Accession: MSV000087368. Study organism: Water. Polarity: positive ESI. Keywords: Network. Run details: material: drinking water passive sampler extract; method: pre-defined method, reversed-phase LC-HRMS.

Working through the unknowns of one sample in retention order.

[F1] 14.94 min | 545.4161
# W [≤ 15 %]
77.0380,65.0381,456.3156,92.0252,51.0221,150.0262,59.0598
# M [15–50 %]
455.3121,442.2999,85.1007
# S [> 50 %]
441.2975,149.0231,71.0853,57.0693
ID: By mass alone: 149.0231 C8H5O3+, 71.0853 C5H11+. Formula: undetermined. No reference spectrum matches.

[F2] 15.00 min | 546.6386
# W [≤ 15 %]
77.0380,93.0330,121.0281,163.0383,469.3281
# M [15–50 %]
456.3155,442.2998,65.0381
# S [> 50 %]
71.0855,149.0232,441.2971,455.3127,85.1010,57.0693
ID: By mass alone: 121.0281 C7H5O2+, 85.1010 C6H13+, 71.0855 C5H11+. Formula: undetermined. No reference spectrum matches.

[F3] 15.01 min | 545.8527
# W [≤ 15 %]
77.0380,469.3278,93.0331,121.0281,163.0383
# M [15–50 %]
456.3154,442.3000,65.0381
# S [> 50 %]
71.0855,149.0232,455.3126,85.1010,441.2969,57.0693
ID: By mass alone: 121.0281 C7H5O2+, 85.1010 C6H13+, 71.0855 C5H11+. Formula: undetermined. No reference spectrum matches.

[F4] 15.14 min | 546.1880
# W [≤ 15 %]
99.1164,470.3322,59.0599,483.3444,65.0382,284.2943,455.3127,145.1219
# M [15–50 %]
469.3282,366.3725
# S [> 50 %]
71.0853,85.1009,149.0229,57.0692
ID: By mass alone: 85.1009 C6H13+, 71.0853 C5H11+, 65.0382 C5H5+. Formula: undetermined. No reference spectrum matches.

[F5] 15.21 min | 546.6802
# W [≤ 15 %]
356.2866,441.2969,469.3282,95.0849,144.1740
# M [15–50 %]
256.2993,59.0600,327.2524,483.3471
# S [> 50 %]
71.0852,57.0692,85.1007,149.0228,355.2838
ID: By mass alone: 71.0852 C5H11+, 59.0600 C2H7N2+. Formula: undetermined. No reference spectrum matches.

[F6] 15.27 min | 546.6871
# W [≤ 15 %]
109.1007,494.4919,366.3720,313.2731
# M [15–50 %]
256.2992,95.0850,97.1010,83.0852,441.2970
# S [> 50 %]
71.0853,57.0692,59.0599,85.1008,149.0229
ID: By mass alone: 97.1010 C7H13+, 85.1008 C6H13+, 83.0852 C6H11+, 71.0853 C5H11+. Formula: undetermined. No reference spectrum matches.

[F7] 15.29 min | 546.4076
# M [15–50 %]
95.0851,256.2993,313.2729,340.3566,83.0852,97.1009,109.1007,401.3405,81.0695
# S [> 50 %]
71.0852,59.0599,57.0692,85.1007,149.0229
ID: By mass alone: 97.1009 C7H13+, 83.0852 C6H11+, 81.0695 C6H9+, 71.0852 C5H11+, 59.0599 C2H7N2+. Formula: undetermined. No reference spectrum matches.

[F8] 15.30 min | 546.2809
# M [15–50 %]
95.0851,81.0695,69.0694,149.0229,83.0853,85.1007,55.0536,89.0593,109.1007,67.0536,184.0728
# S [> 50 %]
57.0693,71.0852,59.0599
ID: By mass alone: 89.0593 C4H9O2+, 83.0853 C6H11+, 81.0695 C6H9+, 71.0852 C5H11+. Formula: undetermined. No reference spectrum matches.

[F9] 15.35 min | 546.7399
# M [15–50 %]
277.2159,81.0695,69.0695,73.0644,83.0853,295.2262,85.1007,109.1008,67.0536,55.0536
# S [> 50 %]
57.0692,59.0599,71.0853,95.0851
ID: By mass alone: 95.0851 C7H11+, 81.0695 C6H9+, 73.0644 C4H9O+, 71.0853 C5H11+, 69.0695 C5H9+. Formula: undetermined. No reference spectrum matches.

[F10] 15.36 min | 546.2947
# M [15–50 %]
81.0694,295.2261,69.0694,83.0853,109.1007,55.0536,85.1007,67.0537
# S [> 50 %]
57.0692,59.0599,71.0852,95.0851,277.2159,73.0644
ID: By mass alone: 83.0853 C6H11+, 73.0644 C4H9O+, 71.0852 C5H11+. Formula: undetermined. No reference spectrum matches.

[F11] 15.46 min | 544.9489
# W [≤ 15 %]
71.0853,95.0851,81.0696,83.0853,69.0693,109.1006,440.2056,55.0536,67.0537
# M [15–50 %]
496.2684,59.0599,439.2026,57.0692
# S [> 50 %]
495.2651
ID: By mass alone: 83.0853 C6H11+, 81.0696 C6H9+, 71.0853 C5H11+. Formula: undetermined. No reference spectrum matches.

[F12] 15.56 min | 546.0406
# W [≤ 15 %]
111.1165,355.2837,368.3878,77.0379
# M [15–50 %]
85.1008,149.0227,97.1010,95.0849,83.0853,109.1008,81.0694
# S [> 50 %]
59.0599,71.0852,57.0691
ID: By mass alone: 97.1010 C7H13+, 85.1008 C6H13+, 83.0853 C6H11+, 71.0852 C5H11+, 59.0599 C2H7N2+. Formula: undetermined. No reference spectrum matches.

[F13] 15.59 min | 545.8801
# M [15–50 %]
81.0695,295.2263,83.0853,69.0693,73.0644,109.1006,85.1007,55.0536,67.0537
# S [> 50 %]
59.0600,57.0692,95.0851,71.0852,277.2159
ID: By mass alone: 95.0851 C7H11+, 83.0853 C6H11+, 81.0695 C6H9+, 71.0852 C5H11+, 59.0600 C2H7N2+. Formula: undetermined. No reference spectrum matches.

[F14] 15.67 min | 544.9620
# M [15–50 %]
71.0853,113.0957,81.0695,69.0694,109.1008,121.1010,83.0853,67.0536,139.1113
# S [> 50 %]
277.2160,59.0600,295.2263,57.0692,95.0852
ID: By mass alone: 121.1010 C9H13+, 95.0852 C7H11+, 81.0695 C6H9+, 71.0853 C5H11+, 59.0600 C2H7N2+. Formula: undetermined. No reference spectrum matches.

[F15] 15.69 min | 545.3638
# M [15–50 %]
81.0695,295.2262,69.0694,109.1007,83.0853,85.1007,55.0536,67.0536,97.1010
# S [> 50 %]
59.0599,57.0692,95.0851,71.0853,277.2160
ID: By mass alone: 97.1010 C7H13+, 83.0853 C6H11+, 71.0853 C5H11+. Formula: undetermined. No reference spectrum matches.
